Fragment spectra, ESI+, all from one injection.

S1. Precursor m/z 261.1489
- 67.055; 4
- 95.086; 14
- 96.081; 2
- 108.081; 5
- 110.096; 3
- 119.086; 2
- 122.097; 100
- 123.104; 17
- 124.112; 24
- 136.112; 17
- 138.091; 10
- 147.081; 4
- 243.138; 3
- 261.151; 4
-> Composition C16H21O3+; not identified further. This scan alone may not settle the call. Much of the strong signal is not assigned to this ion. Eluted at 260 s.

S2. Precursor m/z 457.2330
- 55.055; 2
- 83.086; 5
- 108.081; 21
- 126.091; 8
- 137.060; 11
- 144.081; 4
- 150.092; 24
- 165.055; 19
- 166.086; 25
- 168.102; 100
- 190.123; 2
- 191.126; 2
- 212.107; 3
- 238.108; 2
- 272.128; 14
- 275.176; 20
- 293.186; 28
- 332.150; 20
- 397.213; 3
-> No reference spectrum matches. Candidate ion formulas, none certain: C25H33N2O6+ 0.42. Fragments with one fitting formula: 168.102 C9H14NO2+, 166.086 C9H12NO2+, 150.092 C9H12NO+, 137.060 C8H9O2+, 126.091 C7H12NO+, 108.081 C7H10N+, 83.086 C6H11+. Eluted at 261 s.

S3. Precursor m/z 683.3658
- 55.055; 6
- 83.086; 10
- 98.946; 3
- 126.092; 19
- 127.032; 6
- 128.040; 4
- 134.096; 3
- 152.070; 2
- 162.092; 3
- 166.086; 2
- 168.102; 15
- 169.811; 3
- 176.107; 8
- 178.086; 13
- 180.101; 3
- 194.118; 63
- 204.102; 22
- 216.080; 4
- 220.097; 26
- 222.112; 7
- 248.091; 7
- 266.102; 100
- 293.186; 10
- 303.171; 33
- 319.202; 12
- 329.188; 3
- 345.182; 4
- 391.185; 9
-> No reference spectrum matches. Candidate ion formulas, none certain: C36H51N4O9+ 0.09. Fragments with one fitting formula: 126.092 C7H12NO+, 83.086 C6H11+, 55.055 C4H7+. Eluted at 262 s.

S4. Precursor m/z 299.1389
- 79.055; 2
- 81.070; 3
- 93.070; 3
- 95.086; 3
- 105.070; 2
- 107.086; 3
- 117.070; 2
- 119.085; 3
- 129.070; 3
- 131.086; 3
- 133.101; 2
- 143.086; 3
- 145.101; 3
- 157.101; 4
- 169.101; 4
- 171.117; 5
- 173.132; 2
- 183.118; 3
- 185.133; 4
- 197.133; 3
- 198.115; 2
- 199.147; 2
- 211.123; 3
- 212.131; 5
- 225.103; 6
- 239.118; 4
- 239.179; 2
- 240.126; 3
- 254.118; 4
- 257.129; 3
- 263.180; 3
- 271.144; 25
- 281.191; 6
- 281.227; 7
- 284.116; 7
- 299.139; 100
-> Ion formula probably C17H19N2O3+. The call may need more than this one scan. Estimated probability 0.70. Eluted at 263 s.
Peaks: 79.055 C6H7+ | 81.070 C6H9+ | 93.070 C7H9+ | 95.086 C7H11+ | 105.070 C8H9+ | 107.086 C8H11+ | 117.070 C9H9+ | 119.085 C9H11+ | 129.070 C10H9+ | 131.086 C10H11+ | 133.101 C10H13+ | 143.086 C11H11+ | 145.101 C11H13+ | 157.101 C12H13+ | 169.101 C13H13+ | 171.117 C13H15+ | 173.132 C13H17+ | 183.118 C14H15+ | 185.133 C14H17+ | 197.133 C15H17+ | 199.147 C15H19+ (loss of C2N2O3) | 211.123 C14H15N2+ (loss of C3H4O3) | 212.131 C14H16N2+• | 225.103 C14H13N2O+ (loss of C3H6O2) | 239.118 C15H15N2O+ (loss of C2H4O2) | 240.126 C15H16N2O+• | 254.118 C16H16NO2+ (loss of CH3NO) | 257.129 C15H17N2O2+ (loss of C2H2O) | 271.144 C16H19N2O2+ (loss of CO) | 284.116 C16H16N2O3+• | 299.139 precursor

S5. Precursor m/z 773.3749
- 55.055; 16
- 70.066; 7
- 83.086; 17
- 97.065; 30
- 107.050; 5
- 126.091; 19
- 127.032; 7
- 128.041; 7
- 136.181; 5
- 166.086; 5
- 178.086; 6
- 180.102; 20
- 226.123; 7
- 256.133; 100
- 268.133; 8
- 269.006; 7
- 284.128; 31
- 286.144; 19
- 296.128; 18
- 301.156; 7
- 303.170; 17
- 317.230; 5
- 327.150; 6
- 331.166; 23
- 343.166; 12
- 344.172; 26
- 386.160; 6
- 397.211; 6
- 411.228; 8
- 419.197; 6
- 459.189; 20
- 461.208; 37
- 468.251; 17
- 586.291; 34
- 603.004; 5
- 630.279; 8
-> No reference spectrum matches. No formula scored well. Fragments with one fitting formula: 126.091 C7H12NO+, 97.065 C6H9O+, 83.086 C6H11+, 55.055 C4H7+. Eluted at 263 s.

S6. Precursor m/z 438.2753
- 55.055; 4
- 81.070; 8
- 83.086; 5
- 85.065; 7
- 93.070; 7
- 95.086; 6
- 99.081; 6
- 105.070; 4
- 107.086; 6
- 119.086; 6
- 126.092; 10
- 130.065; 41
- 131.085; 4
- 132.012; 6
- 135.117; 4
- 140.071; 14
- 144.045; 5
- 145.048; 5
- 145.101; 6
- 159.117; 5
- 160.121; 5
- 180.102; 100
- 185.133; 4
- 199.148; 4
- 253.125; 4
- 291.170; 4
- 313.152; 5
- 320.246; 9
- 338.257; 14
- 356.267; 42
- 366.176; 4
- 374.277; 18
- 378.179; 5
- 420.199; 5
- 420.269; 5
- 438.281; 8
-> C26H36N3O3+; most likely C26H35N3O3 as [M+H]+. No structure assigned. Estimated probability 0.70. Eluted at 264 s.
Peaks: 81.070 C6H9+ | 83.086 C6H11+ | 85.065 C5H9O+ | 93.070 C7H9+ | 95.086 C7H11+ | 99.081 C6H11O+ | 105.070 C8H9+ | 107.086 C8H11+ | 119.086 C9H11+ | 126.092 C7H12NO+ | 130.065 C9H8N+ | 131.085 C10H11+ | 140.071 C7H10NO2+ | 144.045 C9H6NO+ | 145.101 C11H13+ | 159.117 C12H15+ | 180.102 C10H14NO2+ | 185.133 C14H17+ | 291.170 C16H23N2O3+

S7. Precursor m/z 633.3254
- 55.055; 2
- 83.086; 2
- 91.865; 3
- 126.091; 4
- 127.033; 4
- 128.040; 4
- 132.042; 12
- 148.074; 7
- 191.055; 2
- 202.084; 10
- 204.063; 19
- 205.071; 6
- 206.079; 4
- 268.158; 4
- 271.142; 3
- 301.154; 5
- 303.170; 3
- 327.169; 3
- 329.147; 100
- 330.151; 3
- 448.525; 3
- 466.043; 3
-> Ion formula probably C33H46N4NaO7+. This ion alone may not settle the call. Estimated probability 0.59. Eluted at 265 s.
Peaks: 126.091 C7H12NO+ | 132.042 C6H7NNaO+ | 148.074 C7H11NNaO+ | 202.084 C10H13NNaO2+ | 204.063 C9H11NNaO3+ | 205.071 C8H13O6+ | 206.079 C9H13NNaO3+ | 301.154 C17H21N2O3+ | 329.147 C16H22N2NaO4+

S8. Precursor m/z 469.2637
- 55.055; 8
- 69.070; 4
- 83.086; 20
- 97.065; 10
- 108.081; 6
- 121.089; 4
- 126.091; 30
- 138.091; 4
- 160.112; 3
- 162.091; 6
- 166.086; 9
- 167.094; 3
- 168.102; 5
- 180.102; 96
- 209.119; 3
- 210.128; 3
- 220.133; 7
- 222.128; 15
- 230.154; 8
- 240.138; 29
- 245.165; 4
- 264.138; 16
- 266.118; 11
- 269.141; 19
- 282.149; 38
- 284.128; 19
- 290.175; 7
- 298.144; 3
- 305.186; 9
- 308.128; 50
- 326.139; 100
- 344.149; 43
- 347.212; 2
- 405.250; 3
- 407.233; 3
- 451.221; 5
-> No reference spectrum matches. No formula scored well. Fragments with one fitting formula: 126.091 C7H12NO+, 108.081 C7H10N+, 97.065 C6H9O+, 83.086 C6H11+, 55.055 C4H7+. Eluted at 268 s.

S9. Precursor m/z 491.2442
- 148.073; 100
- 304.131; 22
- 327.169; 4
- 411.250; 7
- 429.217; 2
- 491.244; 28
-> C25H40NaO6S+; most likely C25H40O6S as [M+Na]+. No structure assigned. This ion alone may not settle the call. Estimated probability 0.90. Eluted at 268 s.
Peaks: 411.250 C24H36NaO4+ (loss of CH4O2S) | 491.244 precursor

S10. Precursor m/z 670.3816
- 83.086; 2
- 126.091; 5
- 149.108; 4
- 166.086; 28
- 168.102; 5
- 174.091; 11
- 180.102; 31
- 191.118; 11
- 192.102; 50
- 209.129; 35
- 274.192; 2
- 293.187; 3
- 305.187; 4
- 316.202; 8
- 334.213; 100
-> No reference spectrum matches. No formula scored well. Fragments with one fitting formula: 166.086 C9H12NO2+. Eluted at 268 s.

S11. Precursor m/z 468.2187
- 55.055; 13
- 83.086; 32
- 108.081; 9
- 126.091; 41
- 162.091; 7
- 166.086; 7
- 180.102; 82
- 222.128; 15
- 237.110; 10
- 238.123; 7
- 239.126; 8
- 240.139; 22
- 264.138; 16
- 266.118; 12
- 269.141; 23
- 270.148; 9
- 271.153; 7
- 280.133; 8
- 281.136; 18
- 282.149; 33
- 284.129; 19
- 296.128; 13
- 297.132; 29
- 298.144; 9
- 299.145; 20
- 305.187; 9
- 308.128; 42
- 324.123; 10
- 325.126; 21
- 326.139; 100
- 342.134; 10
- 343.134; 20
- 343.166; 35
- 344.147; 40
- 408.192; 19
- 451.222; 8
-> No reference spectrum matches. No formula scored well. Fragments with one fitting formula: 166.086 C9H12NO2+, 126.091 C7H12NO+, 108.081 C7H10N+, 83.086 C6H11+. Eluted at 269 s.

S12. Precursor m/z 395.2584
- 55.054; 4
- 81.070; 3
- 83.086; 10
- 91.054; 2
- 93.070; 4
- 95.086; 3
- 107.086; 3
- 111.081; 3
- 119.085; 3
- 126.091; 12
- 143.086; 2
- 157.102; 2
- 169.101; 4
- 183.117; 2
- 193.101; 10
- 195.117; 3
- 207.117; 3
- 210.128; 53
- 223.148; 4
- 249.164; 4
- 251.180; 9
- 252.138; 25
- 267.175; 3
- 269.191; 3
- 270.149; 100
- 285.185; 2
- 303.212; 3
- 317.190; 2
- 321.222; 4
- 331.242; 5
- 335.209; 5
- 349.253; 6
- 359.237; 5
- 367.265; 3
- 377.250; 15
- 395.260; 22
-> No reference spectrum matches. No formula scored well. Fragments with one fitting formula: 126.091 C7H12NO+, 83.086 C6H11+. Eluted at 271 s.

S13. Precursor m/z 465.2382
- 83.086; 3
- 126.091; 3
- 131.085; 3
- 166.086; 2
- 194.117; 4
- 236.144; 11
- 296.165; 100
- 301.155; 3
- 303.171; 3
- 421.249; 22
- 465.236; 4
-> Ion formula probably C27H33N2O5+. Estimated probability 0.80. Eluted at 272 s.
Peaks: 236.144 C17H18N+ | 296.165 C19H22NO2+ | 421.249 C26H33N2O3+ (loss of CO2) | 465.236 precursor

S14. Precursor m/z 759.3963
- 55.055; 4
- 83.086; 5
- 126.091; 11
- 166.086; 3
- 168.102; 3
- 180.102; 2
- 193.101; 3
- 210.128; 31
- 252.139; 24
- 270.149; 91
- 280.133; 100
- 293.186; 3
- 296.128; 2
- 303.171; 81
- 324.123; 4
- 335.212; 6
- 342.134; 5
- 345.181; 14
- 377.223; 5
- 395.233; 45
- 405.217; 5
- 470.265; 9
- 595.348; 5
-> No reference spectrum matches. Candidate ion formulas, none certain: C42H55N4O9+ 0.10. Fragments with one fitting formula: 126.091 C7H12NO+, 83.086 C6H11+. Eluted at 272 s.

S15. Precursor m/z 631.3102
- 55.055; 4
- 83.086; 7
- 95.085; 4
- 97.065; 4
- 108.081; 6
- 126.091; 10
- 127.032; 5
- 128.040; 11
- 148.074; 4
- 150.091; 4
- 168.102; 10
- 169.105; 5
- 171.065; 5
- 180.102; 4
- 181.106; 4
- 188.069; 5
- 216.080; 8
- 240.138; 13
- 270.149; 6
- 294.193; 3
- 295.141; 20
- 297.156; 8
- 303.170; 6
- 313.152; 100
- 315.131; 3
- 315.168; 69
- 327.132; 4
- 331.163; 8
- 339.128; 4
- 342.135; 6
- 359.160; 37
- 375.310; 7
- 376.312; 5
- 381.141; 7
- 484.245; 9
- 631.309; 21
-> C33H44N4NaO7+; most likely C33H44N4O7 as [M+Na]+. No structure assigned. Class: Tetrapyrroles and derivatives. This ion alone may not settle the call. Estimated probability 0.80. Eluted at 272 s.
Peaks: 83.086 C6H11+ | 97.065 C6H9O+ | 108.081 C7H10N+ | 126.091 C7H12NO+ | 148.074 C7H11NNaO+ | 168.102 C9H14NO2+ | 171.065 C8H11O4+ | 181.106 C6H14N4NaO+ | 188.069 C9H11NNaO2+ | 216.080 C16H10N+ | 240.138 C16H18NO+ | 270.149 C17H20NO2+ | 295.141 C16H20N2NaO2+ | 303.170 C17H23N2O3+ | 313.152 C16H22N2NaO3+ | 315.168 C16H24N2NaO3+ | 331.163 C16H24N2NaO4+ | 339.128 C12H20N4NaO6+ | 342.135 C19H20NO5+ | 359.160 C19H23N2O5+ | 631.309 precursor

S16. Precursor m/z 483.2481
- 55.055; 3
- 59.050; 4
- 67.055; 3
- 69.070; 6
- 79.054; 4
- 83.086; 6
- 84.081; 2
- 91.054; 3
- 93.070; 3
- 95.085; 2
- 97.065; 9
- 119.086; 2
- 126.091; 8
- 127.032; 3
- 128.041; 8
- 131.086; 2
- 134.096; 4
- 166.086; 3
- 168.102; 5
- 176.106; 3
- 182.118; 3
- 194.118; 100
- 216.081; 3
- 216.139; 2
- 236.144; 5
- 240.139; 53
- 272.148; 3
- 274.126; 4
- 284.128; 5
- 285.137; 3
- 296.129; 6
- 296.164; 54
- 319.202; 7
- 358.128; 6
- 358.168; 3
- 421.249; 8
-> Ion formula probably C27H35N2O6+. This ion alone may not settle the call. Estimated probability 0.56. Eluted at 273 s.
Peaks: 59.050 C3H7O+ | 69.070 C5H9+ | 79.054 C6H7+ | 83.086 C6H11+ | 97.065 C6H9O+ | 126.091 C7H12NO+ | 134.096 C9H12N+ | 168.102 C9H14NO2+ | 194.118 C11H16NO2+ | 236.144 C17H18N+ | 240.139 C16H18NO+ | 284.128 C17H18NO3+ | 296.164 C19H22NO2+ | 319.202 C18H27N2O3+ | 358.128 C19H20NO6+ | 421.249 C26H33N2O3+ (loss of CH2O3)

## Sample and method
Source given for the study: environmental samples
Instrument: Q Exactive
Method: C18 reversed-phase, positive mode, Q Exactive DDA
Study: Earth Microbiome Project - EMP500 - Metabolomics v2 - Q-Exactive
